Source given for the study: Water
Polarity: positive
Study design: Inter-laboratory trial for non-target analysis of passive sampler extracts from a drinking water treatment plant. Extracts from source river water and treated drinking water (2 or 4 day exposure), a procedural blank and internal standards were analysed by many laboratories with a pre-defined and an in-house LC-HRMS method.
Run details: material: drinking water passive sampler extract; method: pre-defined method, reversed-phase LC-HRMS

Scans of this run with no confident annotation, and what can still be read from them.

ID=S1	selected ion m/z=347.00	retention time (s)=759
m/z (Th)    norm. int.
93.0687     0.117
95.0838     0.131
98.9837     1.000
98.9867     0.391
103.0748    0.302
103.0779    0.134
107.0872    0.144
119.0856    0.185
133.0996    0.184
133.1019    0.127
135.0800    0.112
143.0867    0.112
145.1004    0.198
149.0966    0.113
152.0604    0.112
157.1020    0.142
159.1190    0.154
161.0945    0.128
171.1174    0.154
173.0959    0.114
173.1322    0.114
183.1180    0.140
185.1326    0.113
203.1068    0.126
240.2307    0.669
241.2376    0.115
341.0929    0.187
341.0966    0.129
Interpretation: By mass alone: 119.0856 C9H11+.

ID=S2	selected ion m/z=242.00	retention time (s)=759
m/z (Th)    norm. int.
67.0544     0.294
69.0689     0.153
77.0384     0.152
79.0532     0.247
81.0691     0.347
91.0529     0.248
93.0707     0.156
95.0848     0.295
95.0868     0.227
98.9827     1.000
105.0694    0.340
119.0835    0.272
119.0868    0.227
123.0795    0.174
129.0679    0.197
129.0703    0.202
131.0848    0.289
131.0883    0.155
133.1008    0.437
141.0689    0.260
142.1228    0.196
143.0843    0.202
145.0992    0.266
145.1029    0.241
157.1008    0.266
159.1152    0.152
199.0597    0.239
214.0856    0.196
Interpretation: No annotation.

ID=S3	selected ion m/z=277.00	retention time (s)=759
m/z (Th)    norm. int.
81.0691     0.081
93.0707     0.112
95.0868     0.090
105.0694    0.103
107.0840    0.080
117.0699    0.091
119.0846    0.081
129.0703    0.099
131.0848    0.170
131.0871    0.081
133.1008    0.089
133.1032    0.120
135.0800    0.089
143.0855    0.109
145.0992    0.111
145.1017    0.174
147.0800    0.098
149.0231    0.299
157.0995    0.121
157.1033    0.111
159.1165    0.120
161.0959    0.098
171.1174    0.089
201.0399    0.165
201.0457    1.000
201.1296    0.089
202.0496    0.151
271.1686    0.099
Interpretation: By mass alone: 149.0231 C8H5O3+.

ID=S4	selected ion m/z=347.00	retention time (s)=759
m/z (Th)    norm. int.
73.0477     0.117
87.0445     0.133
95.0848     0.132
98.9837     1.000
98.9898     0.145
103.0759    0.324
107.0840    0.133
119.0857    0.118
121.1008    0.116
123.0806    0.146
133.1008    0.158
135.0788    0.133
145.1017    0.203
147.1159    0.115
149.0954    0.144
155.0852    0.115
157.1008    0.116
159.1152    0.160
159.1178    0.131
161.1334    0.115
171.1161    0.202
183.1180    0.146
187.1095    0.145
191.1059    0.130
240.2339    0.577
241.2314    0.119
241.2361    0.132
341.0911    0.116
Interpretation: By mass alone: 123.0806 C8H11O+, 119.0857 C9H11+, 103.0759 C5H11O2+, 87.0445 C4H7O2+.

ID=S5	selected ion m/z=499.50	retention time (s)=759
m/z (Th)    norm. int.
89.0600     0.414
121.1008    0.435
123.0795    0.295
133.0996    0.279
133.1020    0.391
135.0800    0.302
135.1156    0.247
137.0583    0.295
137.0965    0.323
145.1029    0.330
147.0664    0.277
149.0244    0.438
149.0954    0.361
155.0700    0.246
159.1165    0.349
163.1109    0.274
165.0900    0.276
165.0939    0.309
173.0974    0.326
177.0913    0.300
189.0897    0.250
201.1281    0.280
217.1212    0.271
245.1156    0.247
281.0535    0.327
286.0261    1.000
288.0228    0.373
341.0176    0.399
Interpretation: By mass alone: 155.0700 C8H11O3+, 147.0664 C7H7N4+, 137.0965 C9H13O+, 89.0600 C4H9O2+.

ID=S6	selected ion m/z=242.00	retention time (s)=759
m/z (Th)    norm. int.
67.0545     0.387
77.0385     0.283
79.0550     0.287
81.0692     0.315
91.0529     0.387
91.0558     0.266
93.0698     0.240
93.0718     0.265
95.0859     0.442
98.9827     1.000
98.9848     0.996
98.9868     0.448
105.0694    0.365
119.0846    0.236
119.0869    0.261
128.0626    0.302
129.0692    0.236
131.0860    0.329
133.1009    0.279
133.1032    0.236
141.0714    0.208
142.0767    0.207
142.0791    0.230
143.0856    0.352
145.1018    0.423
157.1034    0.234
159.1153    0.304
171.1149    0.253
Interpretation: Unassigned.

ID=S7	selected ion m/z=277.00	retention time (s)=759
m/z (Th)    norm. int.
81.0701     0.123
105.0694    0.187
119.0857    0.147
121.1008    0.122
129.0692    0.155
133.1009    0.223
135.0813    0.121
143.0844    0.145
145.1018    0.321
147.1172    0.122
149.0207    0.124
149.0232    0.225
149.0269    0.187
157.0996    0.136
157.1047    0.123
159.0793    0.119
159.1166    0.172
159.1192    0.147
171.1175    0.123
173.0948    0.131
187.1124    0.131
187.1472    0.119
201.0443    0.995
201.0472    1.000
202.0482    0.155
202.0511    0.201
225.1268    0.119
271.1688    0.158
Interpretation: By mass alone: 149.0232 C8H5O3+.

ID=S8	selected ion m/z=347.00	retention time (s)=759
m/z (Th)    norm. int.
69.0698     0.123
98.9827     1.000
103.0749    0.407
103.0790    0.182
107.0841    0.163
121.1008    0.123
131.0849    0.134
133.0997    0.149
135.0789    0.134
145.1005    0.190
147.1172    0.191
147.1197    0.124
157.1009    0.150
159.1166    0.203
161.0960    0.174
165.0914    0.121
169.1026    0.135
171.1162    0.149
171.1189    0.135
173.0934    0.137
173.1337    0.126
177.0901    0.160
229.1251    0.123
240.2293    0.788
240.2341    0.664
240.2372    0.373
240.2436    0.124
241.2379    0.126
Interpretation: By mass alone: 121.1008 C9H13+, 69.0698 C5H9+.
